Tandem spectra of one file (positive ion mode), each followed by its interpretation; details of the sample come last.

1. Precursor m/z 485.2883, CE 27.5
55.0551 4 C4H7+
57.0344 9 C3H5O+
57.0708 27 C4H9+
67.0550 6 C5H7+
69.0706 8 C5H9+
71.0864 19 C5H11+
81.0705 9 C6H9+
83.0863 7 C6H11+
85.1018 10 C6H13+
91.0548 44 C7H7+
95.0861 10 C7H11+
98.9846 7 H4O4P+
105.0703 7 C8H9+
109.1015 5 C8H13+
133.1013 100 C10H13+
149.0961 4 C10H13O+
313.2736 98 C19H37O3+
Result: A weak lead: LPG 16:0, C22H45O9P, [M+H]+.

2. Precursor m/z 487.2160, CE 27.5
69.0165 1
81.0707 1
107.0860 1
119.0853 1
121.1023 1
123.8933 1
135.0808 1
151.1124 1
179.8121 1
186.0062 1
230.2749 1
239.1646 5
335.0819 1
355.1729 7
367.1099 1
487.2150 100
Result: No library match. Formula: undetermined. Precursor loses C5H8O4 to 355.1729. By mass alone: 151.1124 C10H15O+, 135.0808 C9H11O+, 119.0853 C9H11+, 107.0860 C8H11+.

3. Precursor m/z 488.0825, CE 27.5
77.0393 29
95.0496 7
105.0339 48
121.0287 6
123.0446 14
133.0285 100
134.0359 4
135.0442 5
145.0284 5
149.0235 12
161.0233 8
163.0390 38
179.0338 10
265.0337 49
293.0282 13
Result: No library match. Formula: undetermined. By mass alone: 123.0446 C7H7O2+, 95.0496 C6H7O+.

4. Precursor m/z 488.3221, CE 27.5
55.0551 18 C4H7+
67.0550 21 C5H7+
69.0706 24 C5H9+
79.0549 19 C6H7+
81.0705 75 C6H9+
83.0862 7 C6H11+
84.0450 70 C4H6NO+
91.0549 13 C7H7+
93.0704 43 C7H9+
95.0860 56 C7H11+
97.0653 9 C6H9O+
97.1017 11 C7H13+
102.0554 42 C4H8NO2+
105.0702 23 C8H9+
107.0859 50 C8H11+
109.1013 34 C8H13+
119.0860 29 C9H11+
121.1016 29 C9H13+
123.1171 19 C9H15+
130.0499 47 C5H8NO3+
133.1013 24 C10H13+
135.1170 19 C10H15+
145.1012 12 C11H13+
147.1167 30 C11H15+
148.0605 100 C5H10NO4+
149.1326 43 C11H17+
161.1324 13 C12H17+
163.1486 8 C12H19+
177.1636 8 C13H21+
287.2365 10
305.2473 32 C20H33O2+
422.2913 8 C24H40NO5+ loss of CH6O3
434.2899 14 C25H40NO5+ loss of 3 H2O
440.3012 18 C24H42NO6+ loss of CH4O2
452.3025 23 C25H42NO6+ loss of 2 H2O
470.3124 8 C25H44NO7+ loss of H2O
Result: C25H46NO8+; most likely C25H45NO8 as [M+H]+. No structure assigned.

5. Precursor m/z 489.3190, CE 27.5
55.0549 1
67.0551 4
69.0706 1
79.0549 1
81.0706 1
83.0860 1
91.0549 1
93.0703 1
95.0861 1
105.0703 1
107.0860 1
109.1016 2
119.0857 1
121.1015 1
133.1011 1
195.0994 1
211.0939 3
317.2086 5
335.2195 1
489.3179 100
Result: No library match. Formula: undetermined. By mass alone: 133.1011 C10H13+, 121.1015 C9H13+, 119.0857 C9H11+, 109.1016 C8H13+, 107.0860 C8H11+, 105.0703 C8H9+, 95.0861 C7H11+, 93.0703 C7H9+, 83.0860 C6H11+, 79.0549 C6H7+.

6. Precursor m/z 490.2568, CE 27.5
55.0551 5 C4H7+
67.0551 9 C5H7+
69.0707 7 C5H9+
79.0549 9 C6H7+
81.0705 13 C6H9+
91.0548 8 C7H7+
93.0705 12 C7H9+
95.0860 8 C7H11+
105.0703 11 C8H9+
107.0497 5 C7H7O+
107.0860 7 C8H11+
109.0652 5 C7H9O+
119.0858 7 C9H11+
121.0651 6 C8H9O+
121.1015 5 C9H13+
131.0858 7 C10H11+
133.1013 8 C10H13+
145.1012 7 C11H13+
147.1169 5 C11H15+
257.1905 5 C18H25O+
275.2007 39 C18H27O2+
293.2112 8 C18H29O3+
349.2373 100 C21H33O4+
Result: Ion formula probably C23H41NO8P+. Class: Glycerophospholipids.

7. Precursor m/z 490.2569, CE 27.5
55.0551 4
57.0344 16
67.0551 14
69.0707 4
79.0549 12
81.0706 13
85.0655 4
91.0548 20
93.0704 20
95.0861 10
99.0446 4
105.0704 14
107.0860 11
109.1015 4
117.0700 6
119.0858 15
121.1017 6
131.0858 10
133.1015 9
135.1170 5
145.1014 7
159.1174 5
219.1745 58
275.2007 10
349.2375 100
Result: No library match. Candidate ion formulas, none certain: C23H41NO8P+ (85% of fragment height). Precursor loses C2H8NO4P to 349.2375. By mass alone: 145.1014 C11H13+, 135.1170 C10H15+, 133.1015 C10H13+, 131.0858 C10H11+, 121.1017 C9H13+, 119.0858 C9H11+, 117.0700 C9H9+, 107.0860 C8H11+, 105.0704 C8H9+, 95.0861 C7H11+, 93.0704 C7H9+, 91.0548 C7H7+. Possible markers: 91.0548 (benzyl or tropylium).

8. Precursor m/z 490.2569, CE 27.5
55.0552 16 C4H7+
57.0344 5 C3H5O+
67.0551 17 C5H7+
69.0708 4 C5H9+
79.0550 33 C6H7+
81.0706 12 C6H9+
83.0499 9 C5H7O+
91.0548 12 C7H7+
93.0705 19 C7H9+
95.0498 4 C6H7O+
95.0861 5 C7H11+
97.1018 6 C7H13+
105.0704 11 C8H9+
107.0496 9 C7H7O+
107.0860 21 C8H11+
109.1017 8 C8H13+
117.0704 5 C9H9+
119.0859 9 C9H11+
121.1015 8 C9H13+
125.0963 5 C8H13O+
131.0858 5 C10H11+
133.1015 7 C10H13+
147.1171 4 C11H15+
149.0963 18 C10H13O+
257.1903 4 C18H25O+
275.2008 17 C18H27O2+
349.2375 100 C21H33O4+
350.2414 4
Result: Ion formula probably C23H41NO8P+. Class: Glycerophospholipids.

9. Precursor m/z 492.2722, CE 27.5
55.0552 11 C4H7+
57.0344 5 C3H5O+
67.0551 22 C5H7+
69.0707 13 C5H9+
79.0549 11 C6H7+
81.0342 18 C5H5O+
81.0705 16 C6H9+
83.0499 5 C5H7O+
83.0862 5 C6H11+
91.0547 6 C7H7+
93.0706 11 C7H9+
95.0497 15 C6H7O+
95.0861 8 C7H11+
97.1018 4 C7H13+
105.0704 5 C8H9+
107.0859 9 C8H11+
109.1016 8 C8H13+
119.0858 5 C9H11+
133.1013 5 C10H13+
147.1167 5 C11H15+
151.1120 14 C10H15O+
165.1279 4 C11H17O+
277.2166 25 C18H29O2+
351.2530 100 C21H35O4+
Result: Ion formula probably C23H43NO8P+. Class: Glycerophospholipids.

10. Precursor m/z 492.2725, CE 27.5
55.0552 17 C4H7+
57.0344 31 C3H5O+
67.0551 57 C5H7+
69.0707 18 C5H9+
79.0550 57 C6H7+
81.0706 70 C6H9+
83.0862 7 C6H11+
85.0655 7 C5H9O+
91.0548 39 C7H7+
93.0705 67 C7H9+
95.0497 5 C6H7O+
95.0861 50 C7H11+
98.9846 10 H4O4P+
105.0703 34 C8H9+
107.0860 35 C8H11+
109.1016 16 C8H13+
117.0702 10 C9H9+
119.0858 26 C9H11+
121.1014 25 C9H13+
131.0859 13 C10H11+
133.1016 20 C10H13+
135.1169 22 C10H15+
145.1009 14 C11H13+
147.1167 15 C11H15+
149.1328 6 C11H17+
159.1167 11 C12H15+
161.1326 8 C12H17+
173.1330 7 C13H17+
187.1481 7 C14H19+
241.1953 7 C18H25+
259.2059 20 C18H27O+
277.2154 12
293.2110 18 C18H29O3+
320.2577 5
333.2423 76 C21H33O3+
351.2528 100 C21H35O4+
Result: Ion formula probably C23H43NO8P+.

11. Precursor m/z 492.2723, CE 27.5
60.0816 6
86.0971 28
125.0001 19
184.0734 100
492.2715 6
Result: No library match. Candidate ion formulas, none certain: C23H43NO8P+ (82% of fragment height). Under C23H43NO8P+: fragment formulas: 184.0734 C5H15NO4P+, 125.0001 C2H6O4P+, 86.0971 C5H12N+, 60.0816 C3H10N+.

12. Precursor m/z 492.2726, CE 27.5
57.0344 20 C3H5O+
67.0551 31 C5H7+
69.0708 5 C5H9+
75.0448 8 C3H7O2+
79.0549 10 C6H7+
81.0706 27 C6H9+
91.0546 5 C7H7+
93.0705 10 C7H9+
95.0861 22 C7H11+
98.9848 7 H4O4P+
103.0394 5 C4H7O3+
107.0861 4 C8H11+
109.1016 10 C8H13+
351.2530 100 C21H35O4+
352.2562 4
Result: Ion formula probably C23H43NO8P+. Class: Glycerophospholipids.

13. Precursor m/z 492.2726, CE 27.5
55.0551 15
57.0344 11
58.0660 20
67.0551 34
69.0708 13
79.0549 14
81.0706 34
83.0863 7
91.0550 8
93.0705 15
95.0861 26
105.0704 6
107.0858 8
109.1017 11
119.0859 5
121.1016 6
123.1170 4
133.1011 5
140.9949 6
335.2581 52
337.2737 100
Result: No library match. Formula: undetermined. By mass alone: 121.1016 C9H13+, 119.0859 C9H11+, 109.1017 C8H13+, 107.0858 C8H11+, 105.0704 C8H9+, 95.0861 C7H11+, 93.0705 C7H9+.

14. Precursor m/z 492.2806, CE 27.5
55.0188 6 C3H3O+
55.0551 9 C4H7+
67.0551 22 C5H7+
69.0344 17 C4H5O+
69.0707 8 C5H9+
71.0500 13 C4H7O+
79.0551 9 C6H7+
81.0343 13 C5H5O+
81.0707 28 C6H9+
83.0862 9 C6H11+
85.0291 37 C4H5O2+
85.0654 26 C5H9O+
87.0086 16 C3H3O3+
93.0704 15 C7H9+
95.0861 47 C7H11+
97.0291 15 C5H5O2+
97.1017 9 C7H13+
99.0810 17 C6H11O+
105.0186 17 C3H5O4+
107.0859 12 C8H11+
109.0288 16 C6H5O2+
109.1017 41 C8H13+
121.1015 15 C9H13+
123.1173 9 C9H15+
127.0393 23 C6H7O3+
127.1122 6 C8H15O+
135.1170 21 C10H15+
145.0499 8 C6H9O4+
149.1328 11 C11H17+
163.0398 5 C9H7O3+
163.1489 6 C12H19+
165.0916 7 C10H13O2+
165.1641 6 C12H21+
191.1793 25 C14H23+
209.1897 16 C14H25O+
227.2006 100 C14H27O2+
Result: Ion formula probably C23H42NO10+.

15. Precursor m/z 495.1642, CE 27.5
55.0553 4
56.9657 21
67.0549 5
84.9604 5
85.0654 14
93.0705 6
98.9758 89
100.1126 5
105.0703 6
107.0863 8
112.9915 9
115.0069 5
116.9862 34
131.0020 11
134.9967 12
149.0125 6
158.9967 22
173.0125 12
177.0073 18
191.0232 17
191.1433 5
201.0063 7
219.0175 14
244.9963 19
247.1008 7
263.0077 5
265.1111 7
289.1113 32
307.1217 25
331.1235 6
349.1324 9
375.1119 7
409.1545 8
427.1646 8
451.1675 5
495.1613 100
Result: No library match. Formula: undetermined. By mass alone: 105.0703 C8H9+, 100.1126 C6H14N+, 93.0705 C7H9+, 85.0654 C5H9O+.

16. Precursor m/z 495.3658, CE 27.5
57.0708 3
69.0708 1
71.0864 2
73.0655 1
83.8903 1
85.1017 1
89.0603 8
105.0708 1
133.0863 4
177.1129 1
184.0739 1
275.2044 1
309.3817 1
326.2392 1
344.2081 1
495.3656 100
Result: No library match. Formula: undetermined. By mass alone: 133.0863 C6H13O3+, 89.0603 C4H9O2+, 85.1017 C6H13+. Possible markers: 133.0863 (polyethylene glycol unit), 89.0603 (polyethylene glycol unit).

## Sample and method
Organism listed for the study: Sagittaria trifolia
Acquired on: Q Exactive
Title: Reference metabolome of Sagittaria trifolia, several tissues, redundant spectra removed
